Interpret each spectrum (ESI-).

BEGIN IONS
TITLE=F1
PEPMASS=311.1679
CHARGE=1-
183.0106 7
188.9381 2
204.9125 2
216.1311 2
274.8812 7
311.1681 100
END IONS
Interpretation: C17H27O3S-; most likely C17H28O3S as [M-H]-. No structure assigned. tR 23.2 min. Energy setting: 35.

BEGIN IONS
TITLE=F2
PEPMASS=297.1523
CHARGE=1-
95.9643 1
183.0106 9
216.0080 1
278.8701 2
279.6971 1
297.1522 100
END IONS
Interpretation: Best ion formula, uncertain: C16H25O3S-. This scan alone may not settle the call. tR 22.9 min. Energy setting: 35.

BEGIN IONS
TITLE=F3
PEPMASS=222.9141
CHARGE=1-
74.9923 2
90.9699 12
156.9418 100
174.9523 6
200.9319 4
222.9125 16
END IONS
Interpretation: Reads as inorganic or metal-containing ion. tR 22.6 min. Energy setting: 35.

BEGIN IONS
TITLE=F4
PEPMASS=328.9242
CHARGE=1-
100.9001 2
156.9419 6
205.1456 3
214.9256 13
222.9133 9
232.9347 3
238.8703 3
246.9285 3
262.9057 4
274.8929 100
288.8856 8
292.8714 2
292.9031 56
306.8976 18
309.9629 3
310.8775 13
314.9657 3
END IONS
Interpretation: Reads as inorganic or metal-containing ion. tR 22.6 min. Energy setting: 35.

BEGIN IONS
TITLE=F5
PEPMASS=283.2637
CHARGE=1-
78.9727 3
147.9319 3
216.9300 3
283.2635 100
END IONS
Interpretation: Composition C18H35O2-; not identified further. tR 22.5 min. Energy setting: 35.

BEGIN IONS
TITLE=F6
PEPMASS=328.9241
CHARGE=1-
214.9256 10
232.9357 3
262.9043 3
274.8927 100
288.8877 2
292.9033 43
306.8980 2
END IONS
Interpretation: Reads as inorganic or metal-containing ion. tR 23.0 min. Energy setting: 35.

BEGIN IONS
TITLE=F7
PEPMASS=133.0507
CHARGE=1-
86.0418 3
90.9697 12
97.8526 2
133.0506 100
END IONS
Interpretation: Best ion formula, uncertain: C5H9O4-. tR 22.7 min. Energy setting: 35.

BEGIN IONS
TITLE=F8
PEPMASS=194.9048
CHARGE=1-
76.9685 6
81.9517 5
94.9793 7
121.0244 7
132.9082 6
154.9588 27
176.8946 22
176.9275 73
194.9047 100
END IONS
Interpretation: Reads as inorganic or metal-containing ion. This scan alone may not settle the call. tR 23.1 min. Energy setting: 35.

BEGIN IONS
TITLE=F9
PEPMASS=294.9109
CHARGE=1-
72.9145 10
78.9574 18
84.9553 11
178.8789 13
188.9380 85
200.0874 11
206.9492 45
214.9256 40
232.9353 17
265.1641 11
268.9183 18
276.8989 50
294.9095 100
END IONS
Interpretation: Reads as inorganic or metal-containing ion. tR 22.4 min. Energy setting: 35.

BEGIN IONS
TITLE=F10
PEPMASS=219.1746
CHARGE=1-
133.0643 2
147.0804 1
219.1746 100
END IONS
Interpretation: Best ion formula, uncertain: C15H23O-. tR 22.9 min. Energy setting: 35.

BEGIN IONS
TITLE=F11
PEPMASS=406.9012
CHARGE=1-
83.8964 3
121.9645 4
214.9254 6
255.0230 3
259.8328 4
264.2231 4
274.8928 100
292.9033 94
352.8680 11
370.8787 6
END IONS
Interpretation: Reads as inorganic or metal-containing ion. tR 23.0 min. Energy setting: 35.

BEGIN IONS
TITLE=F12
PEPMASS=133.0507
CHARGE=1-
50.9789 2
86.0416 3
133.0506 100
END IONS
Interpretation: Best ion formula, uncertain: C5H9O4-. This scan alone may not settle the call. tR 23.1 min. Energy setting: 35.

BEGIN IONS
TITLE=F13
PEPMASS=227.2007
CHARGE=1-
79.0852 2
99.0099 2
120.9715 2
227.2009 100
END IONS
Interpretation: Best ion formula, uncertain: C14H27O2-. tR 23.0 min. Energy setting: 35.

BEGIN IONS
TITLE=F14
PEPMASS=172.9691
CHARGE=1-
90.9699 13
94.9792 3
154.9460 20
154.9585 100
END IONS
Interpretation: Reads as inorganic or metal-containing ion. tR 22.6 min. Energy setting: 35.

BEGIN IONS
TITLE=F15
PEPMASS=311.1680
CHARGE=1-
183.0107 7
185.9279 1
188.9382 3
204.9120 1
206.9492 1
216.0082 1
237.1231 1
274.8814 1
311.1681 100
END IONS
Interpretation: C17H27O3S-; most likely C17H28O3S as [M-H]-. No structure assigned. tR 22.8 min. Energy setting: 35.

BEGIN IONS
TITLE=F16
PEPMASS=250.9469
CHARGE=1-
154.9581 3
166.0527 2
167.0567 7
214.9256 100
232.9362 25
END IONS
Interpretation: Reads as inorganic or metal-containing ion. tR 23.0 min. Energy setting: 35.

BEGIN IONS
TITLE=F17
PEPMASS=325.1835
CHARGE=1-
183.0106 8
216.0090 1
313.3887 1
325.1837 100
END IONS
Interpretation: Best ion formula, uncertain: C18H29O3S-. tR 22.8 min. Energy setting: 35.

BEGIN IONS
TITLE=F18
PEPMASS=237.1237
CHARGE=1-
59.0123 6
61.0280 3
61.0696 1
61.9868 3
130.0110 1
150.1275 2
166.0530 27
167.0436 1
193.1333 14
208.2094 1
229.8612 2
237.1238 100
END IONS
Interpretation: Best ion formula, uncertain: C12H17N2O3-. This scan alone may not settle the call. tR 23.2 min. Energy setting: 35.

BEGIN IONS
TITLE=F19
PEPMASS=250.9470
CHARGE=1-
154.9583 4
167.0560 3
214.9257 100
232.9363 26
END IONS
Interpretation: Reads as inorganic or metal-containing ion. tR 22.6 min. Energy setting: 35.

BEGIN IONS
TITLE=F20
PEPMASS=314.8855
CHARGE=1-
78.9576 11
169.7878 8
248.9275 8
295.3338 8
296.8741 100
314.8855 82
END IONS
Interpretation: Reads as inorganic or metal-containing ion. tR 22.7 min. Energy setting: 35.

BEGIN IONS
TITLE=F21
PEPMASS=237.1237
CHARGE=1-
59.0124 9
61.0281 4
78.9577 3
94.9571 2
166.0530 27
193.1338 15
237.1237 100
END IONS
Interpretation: Best ion formula, uncertain: C12H17N2O3-. This scan alone may not settle the call. tR 22.8 min. Energy setting: 35.

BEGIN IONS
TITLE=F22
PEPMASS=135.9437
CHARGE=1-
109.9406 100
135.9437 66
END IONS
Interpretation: Reads as inorganic or metal-containing ion. This scan alone may not settle the call. tR 23.2 min. Energy setting: 35.

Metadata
Sample origin: Mus musculus
Mass spectrometer: Thermo Q Exactive Orbitrap
Preparation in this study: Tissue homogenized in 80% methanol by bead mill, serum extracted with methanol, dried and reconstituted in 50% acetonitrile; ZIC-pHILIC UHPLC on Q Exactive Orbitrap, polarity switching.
Health: diabetic pregnancy (hyperglycemic)
Treatment: 13C-glucose infusion of dam for 3 hours
Genotype: Akita diabetic dam
Time: embryonic day 12
Material: fetal heart
Study: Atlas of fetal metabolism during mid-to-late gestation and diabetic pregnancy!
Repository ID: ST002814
